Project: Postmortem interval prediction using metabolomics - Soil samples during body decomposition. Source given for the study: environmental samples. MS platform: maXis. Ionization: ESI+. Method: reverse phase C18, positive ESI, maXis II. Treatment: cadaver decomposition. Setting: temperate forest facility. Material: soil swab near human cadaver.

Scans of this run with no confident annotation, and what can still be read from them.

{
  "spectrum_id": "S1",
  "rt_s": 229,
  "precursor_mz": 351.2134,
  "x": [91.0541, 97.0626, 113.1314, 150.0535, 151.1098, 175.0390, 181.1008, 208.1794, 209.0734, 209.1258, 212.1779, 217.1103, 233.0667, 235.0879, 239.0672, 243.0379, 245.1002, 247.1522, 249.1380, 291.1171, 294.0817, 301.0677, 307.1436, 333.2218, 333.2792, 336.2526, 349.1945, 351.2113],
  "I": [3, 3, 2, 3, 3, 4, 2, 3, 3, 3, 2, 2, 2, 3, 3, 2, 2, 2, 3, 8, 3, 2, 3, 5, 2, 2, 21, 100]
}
Best ion formula, uncertain: C18H32NaO5+. This scan alone may not settle the call.

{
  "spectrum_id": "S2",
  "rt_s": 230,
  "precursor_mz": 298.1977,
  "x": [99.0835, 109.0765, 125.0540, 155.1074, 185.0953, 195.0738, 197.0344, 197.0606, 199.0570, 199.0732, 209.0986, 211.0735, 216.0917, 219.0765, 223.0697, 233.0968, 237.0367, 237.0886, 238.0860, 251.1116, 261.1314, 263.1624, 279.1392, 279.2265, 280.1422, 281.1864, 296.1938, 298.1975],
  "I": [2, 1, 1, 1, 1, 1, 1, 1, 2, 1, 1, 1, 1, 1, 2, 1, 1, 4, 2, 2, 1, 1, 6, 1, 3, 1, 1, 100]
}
Ion formula C14H29NNaO4+; adduct and structure open. This ion alone may not settle the call.

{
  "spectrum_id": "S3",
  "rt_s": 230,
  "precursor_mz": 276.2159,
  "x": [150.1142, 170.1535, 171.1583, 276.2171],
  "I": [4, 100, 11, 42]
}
[M+H]+ of C14H29NO4, probably N-[2-[2-(2-hydroxyethoxy)ethoxy]ethyl]octanamide, CCCCCCCC(=O)NCCOCCOCCO. This scan alone may not settle the call. (p = 0.74).
Ranked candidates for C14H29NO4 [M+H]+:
- N-[2-[2-(2-hydroxyethoxy)ethoxy]ethyl]octanamide, CCCCCCCC(=O)NCCOCCOCCO: 74%
- something else: 26%
Peak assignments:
- 170.1535 C10H20NO+
- 276.2171 precursor
